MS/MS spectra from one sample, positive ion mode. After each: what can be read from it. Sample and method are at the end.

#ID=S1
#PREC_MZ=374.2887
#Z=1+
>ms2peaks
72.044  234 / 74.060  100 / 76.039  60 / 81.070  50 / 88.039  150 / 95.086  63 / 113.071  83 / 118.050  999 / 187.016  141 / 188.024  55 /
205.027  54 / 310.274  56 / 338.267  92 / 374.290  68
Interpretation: C20H40NO5+; most likely C20H39NO5 as [M+H]+. No structure assigned. Retention time: 362 s.
Peak assignments: 72.044 C3H6NO+; 74.060 C3H8NO+; 76.039 C2H6NO2+; 81.070 C6H9+; 88.039 C3H6NO2+; 95.086 C7H11+; 118.050 C4H8NO3+; 310.274 C19H36NO2+ (loss of CH2O2 + H2O); 374.290 C20H40NO5+ (precursor)

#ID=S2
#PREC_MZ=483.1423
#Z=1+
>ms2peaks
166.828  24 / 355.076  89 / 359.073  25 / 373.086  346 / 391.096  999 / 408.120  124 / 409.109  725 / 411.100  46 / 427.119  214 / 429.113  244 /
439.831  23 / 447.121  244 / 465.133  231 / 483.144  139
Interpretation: Losses from the precursor: H2O to 465.133, 3 H2O to 429.113. Retention time: 165 s.

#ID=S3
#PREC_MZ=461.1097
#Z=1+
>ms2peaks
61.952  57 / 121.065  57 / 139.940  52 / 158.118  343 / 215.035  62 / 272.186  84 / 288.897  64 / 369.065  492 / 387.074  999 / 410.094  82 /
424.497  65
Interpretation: Ranked ion formulas (unconfirmed): C22H22ClN2O7+ (64% of fragment height). Small ions: 158.118 C8H16NO2+, 121.065 C8H9O+. Retention time: 232 s.

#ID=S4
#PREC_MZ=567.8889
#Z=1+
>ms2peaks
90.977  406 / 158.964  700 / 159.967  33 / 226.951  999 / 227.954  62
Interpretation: Reads as inorganic or metal-containing ion. Retention time: 709 s.

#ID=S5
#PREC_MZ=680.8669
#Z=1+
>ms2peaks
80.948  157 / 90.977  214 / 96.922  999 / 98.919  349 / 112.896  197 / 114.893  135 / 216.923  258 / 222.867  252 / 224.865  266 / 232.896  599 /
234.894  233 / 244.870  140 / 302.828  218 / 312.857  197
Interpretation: Reads as inorganic or metal-containing ion. Retention time: 35 s.

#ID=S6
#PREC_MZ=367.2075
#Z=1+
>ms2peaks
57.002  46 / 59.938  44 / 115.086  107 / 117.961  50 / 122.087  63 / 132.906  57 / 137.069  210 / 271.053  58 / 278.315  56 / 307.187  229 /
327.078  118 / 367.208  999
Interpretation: Composition C18H32NaO6+; not identified further. A better scan would help confirm this. Retention time: 367 s.

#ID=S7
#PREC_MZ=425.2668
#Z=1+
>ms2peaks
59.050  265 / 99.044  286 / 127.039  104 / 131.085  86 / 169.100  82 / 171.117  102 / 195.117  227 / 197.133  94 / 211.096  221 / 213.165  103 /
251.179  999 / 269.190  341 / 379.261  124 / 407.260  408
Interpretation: Ion formula probably C27H37O4+. May be an in-source fragment. Retention time: 298 s.
Peak assignments: 59.050 C3H7O+; 99.044 C5H7O2+; 127.039 C6H7O3+; 131.085 C10H11+; 169.100 C13H13+; 171.117 C13H15+; 195.117 C15H15+; 197.133 C15H17+; 211.096 C11H15O4+; 251.179 C19H23+; 269.190 C19H25O+

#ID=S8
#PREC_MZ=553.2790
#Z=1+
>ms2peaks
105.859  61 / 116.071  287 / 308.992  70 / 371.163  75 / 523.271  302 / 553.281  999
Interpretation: Losses from the precursor: CH2O to 523.271. Small ions: 116.071 C5H10NO2+. Retention time: 454 s.

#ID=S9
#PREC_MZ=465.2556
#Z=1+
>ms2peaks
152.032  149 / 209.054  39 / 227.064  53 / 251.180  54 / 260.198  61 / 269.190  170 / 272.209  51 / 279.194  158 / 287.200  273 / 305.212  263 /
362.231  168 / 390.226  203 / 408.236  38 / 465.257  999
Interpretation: C22H38N2NaO7+; most likely C22H38N2O7 as [M+Na]+. No structure assigned. Another ion of the same compound would help confirm this. Retention time: 349 s.
Peak assignments: 152.032 C5H7NNaO3+; 209.054 C7H10N2NaO4+; 227.064 C7H12N2NaO5+; 251.180 C19H23+; 260.198 C15H27NNaO+; 269.190 C19H25O+; 279.194 C15H28NaO3+; 287.200 C19H27O2+; 305.212 C19H29O3+; 362.231 C19H33NNaO4+; 390.226 C22H32NO5+ (loss of H6NNaO2); 408.236 C20H35NNaO6+ (loss of C2H3NO); 465.257 C22H38N2NaO7+ (precursor)

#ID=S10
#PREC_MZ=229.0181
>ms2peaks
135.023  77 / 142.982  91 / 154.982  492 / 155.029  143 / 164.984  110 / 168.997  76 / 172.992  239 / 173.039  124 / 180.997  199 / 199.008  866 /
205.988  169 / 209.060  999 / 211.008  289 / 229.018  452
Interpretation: Losses from the precursor: H2O to 211.008, CH2O to 199.008. Retention time: 900 s.

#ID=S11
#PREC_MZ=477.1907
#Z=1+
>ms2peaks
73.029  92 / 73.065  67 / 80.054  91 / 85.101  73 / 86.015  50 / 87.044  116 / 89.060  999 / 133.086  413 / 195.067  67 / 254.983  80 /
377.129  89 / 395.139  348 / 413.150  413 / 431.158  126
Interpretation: Small ions: 133.086 C6H13O3+, 89.060 C4H9O2+, 87.044 C4H7O2+, 85.101 C6H13+, 73.065 C4H9O+, 73.029 C3H5O2+. Possible markers: 133.086 (polyethylene glycol unit), 89.060 (polyethylene glycol unit). Retention time: 423 s.

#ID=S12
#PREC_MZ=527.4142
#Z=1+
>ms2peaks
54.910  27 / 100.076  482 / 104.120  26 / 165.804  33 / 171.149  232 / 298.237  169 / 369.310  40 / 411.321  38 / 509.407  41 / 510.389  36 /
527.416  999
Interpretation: C28H55N4O5+; most likely C28H54N4O5 as [M+H]+. No structure assigned. A better scan would help confirm this. Retention time: 259 s.
Peak assignments: 100.076 C5H10NO+; 171.149 C9H19N2O+; 298.237 C17H32NO3+; 369.310 C21H41N2O3+; 411.321 C23H43N2O4+; 509.407 C28H53N4O4+ (loss of H2O); 510.389 C28H52N3O5+ (loss of NH3); 527.416 C28H55N4O5+ (precursor)

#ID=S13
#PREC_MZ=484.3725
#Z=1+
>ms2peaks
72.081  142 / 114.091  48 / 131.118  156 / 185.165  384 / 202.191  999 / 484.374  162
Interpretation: Ranked ion formulas (unconfirmed): C26H50N3O5+ (100% of fragment height). If right, neutral C26H49N3O5, [M+H]+. Under C26H50N3O5+: peaks explained: 202.191 C10H24N3O+, 185.165 C10H21N2O+, 131.118 C6H15N2O+, 114.091 C6H12NO+, 72.081 C4H10N+. Retention time: 266 s.

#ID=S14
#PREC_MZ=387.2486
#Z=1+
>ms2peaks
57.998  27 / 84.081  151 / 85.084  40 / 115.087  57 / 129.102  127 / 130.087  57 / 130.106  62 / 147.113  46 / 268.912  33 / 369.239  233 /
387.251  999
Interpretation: Ranked ion formulas (unconfirmed): C19H35N2O6+ (54% of fragment height). If right, neutral C19H34N2O6, [M+H]+. Under C19H35N2O6+: main product ions: 369.239 C19H33N2O5+, 147.113 C6H15N2O2+, 130.087 C6H12NO2+, 129.102 C6H13N2O+, 115.087 C5H11N2O+, 84.081 C5H10N+. Losses from the precursor: H2O to 369.239. Retention time: 371 s.

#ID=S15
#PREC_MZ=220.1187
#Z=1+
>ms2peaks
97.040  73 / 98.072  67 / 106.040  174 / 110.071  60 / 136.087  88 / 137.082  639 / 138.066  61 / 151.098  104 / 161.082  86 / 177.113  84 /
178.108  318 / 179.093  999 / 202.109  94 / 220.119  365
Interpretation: Ion formula probably C10H14N5O+. Retention time: 538 s.
Peak assignments: 97.040 C4H5N2O+; 98.072 C4H8N3+; 106.040 C5H4N3+; 110.071 C5H8N3+; 136.087 C7H10N3+ (loss of C3H4N2O); 137.082 C6H9N4+ (loss of C4H5NO); 138.066 C6H8N3O+ (loss of C4H6N2); 151.098 C7H11N4+ (loss of C3H3NO); 161.082 C8H9N4+ (loss of C2H5NO); 178.108 C8H12N5+ (loss of C2H2O); 179.093 C8H11N4O+ (loss of C2H3N); 202.109 C10H12N5+ (loss of H2O); 220.119 C10H14N5O+ (precursor)

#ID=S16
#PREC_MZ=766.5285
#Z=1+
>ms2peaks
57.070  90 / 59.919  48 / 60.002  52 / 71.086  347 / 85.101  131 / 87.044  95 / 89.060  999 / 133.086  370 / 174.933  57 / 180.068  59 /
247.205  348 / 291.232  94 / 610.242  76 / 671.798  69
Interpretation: [M+NH4]+ of C39H72O13; a weak lead is CCCCCCCCCc1ccc(OCCOCCOCCOCCOCCOCCOCCOCCOCCOCCOCCOCCO)cc1 or something close to it. Likely class: Phenol ethers. Retention time: 464 s.
Peak assignments: 57.070 C4H9+; 71.086 C5H11+; 85.101 C6H13+; 87.044 C4H7O2+; 89.060 C4H9O2+; 133.086 C6H13O3+; 247.205 C17H27O+; 291.232 C19H31O2+
Chance of each structure for C39H72O13 [M+NH4]+: CCCCCCCCCc1ccc(OCCOCCOCCOCCOCCOCCOCCOCCOCCOCCOCCOCCO)cc1 34%; CCCCCCC(C)(C)c1ccc(OCCOCCOCCOCCOCCOCCOCCOCCOCCOCCOCCOCCO)cc1 10%; CCC(C)CCC(CC)c1ccc(OCCOCCOCCOCCOCCOCCOCCOCCOCCOCCOCCOCCO)cc1 6%; CCCCC(CCCC)c1ccc(OCCOCCOCCOCCOCCOCCOCCOCCOCCOCCOCCOCCO)cc1 3%; other 47%

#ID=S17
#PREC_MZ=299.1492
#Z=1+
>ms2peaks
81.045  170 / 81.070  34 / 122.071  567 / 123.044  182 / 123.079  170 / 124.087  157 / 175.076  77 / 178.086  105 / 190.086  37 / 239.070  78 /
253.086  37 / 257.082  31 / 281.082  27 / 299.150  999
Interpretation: Ranked ion formulas (unconfirmed): C16H19N4O2+ (68% of fragment height). If right, neutral C16H18N4O2, [M+H]+. Under C16H19N4O2+: peaks explained: 190.086 C11H12NO2+, 178.086 C10H12NO2+, 175.076 C11H11O2+, 124.087 C6H10N3+, 123.079 C8H11O+, 123.044 C7H7O2+, 122.071 C6H8N3+, 81.070 C6H9+, 81.045 C4H5N2+. Retention time: 196 s.

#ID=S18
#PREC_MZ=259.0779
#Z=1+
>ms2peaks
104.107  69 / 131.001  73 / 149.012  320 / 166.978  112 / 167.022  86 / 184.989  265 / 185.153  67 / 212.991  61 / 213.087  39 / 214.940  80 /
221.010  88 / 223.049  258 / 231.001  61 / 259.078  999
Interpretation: No annotation. Retention time: 58 s.

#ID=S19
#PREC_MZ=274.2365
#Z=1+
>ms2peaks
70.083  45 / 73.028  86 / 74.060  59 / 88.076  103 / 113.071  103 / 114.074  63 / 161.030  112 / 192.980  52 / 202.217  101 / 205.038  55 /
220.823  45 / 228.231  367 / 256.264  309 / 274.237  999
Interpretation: C15H32NO3+; most likely C15H31NO3 as [M+H]+. No structure assigned. Retention time: 293 s.

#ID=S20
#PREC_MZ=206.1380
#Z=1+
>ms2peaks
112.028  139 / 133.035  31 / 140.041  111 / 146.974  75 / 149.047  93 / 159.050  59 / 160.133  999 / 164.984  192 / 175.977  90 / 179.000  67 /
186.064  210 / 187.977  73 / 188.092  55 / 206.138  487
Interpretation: [M+H]+ of C9H19NO4; a weak lead is CC(C)CC(NC(C)C(O)O)C(=O)O or something close to it. Likely class: Carboxylic acids and derivatives. Retention time: 46 s.
Peak assignments: 160.133 C8H18NO2+ (loss of CH2O2); 206.138 C9H20NO4+ (precursor)
Chance of each structure for C9H19NO4 [M+H]+: CC(C)CC(NC(C)C(O)O)C(=O)O 52%; other 48%

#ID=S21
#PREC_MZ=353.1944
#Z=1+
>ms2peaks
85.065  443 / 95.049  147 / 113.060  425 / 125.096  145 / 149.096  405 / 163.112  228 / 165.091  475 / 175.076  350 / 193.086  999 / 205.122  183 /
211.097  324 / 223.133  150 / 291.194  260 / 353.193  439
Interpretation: Ion formula probably C19H29O6+. Retention time: 252 s.
Peak assignments: 85.065 C5H9O+; 95.049 C6H7O+; 113.060 C6H9O2+; 125.096 C8H13O+; 149.096 C10H13O+; 163.112 C11H15O+; 165.091 C10H13O2+; 175.076 C11H11O2+; 193.086 C11H13O3+; 205.122 C13H17O2+; 211.097 C11H15O4+; 223.133 C13H19O3+; 353.193 C19H29O6+ (precursor)

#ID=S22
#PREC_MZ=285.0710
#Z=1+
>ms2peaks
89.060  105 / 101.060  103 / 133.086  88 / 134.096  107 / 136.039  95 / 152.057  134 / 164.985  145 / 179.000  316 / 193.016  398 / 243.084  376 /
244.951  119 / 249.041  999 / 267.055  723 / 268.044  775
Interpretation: Ion formula probably C11H13N2O7+. A better scan would help confirm this. Much of the strong signal is not assigned to this ion. Retention time: 140 s.

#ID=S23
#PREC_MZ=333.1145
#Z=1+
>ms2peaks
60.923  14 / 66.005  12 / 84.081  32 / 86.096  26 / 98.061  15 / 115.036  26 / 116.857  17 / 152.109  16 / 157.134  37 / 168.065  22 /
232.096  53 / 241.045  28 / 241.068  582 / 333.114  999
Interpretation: Small ions: 84.081 C5H10N+. Retention time: 139 s.

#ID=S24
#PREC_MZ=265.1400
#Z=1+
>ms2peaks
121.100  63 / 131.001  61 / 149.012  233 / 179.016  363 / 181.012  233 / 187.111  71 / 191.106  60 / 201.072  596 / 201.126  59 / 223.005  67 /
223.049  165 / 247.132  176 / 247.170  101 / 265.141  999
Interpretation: Ion formula probably C13H22NaO4+. Another ion of the same compound would help confirm this. Much of the strong signal is not assigned to this ion. Retention time: 242 s.

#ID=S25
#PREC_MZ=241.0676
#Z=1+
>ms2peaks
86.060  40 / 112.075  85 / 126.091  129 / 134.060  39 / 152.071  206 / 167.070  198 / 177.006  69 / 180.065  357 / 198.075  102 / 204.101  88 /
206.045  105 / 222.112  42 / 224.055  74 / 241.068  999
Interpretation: Small ions: 86.060 C4H8NO+. Retention time: 127 s.

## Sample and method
Organism: Ceratotherium simum
Acquired on: Q Exactive
Study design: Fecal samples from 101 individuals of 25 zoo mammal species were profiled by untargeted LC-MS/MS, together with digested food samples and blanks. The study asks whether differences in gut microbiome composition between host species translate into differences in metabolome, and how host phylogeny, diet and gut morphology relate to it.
Extract: 50% methanol
Material: feces
Method: LC-MS/MS, Q Exactive, DDA
Study: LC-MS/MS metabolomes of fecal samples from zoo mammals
Keywords: Feces
MassIVE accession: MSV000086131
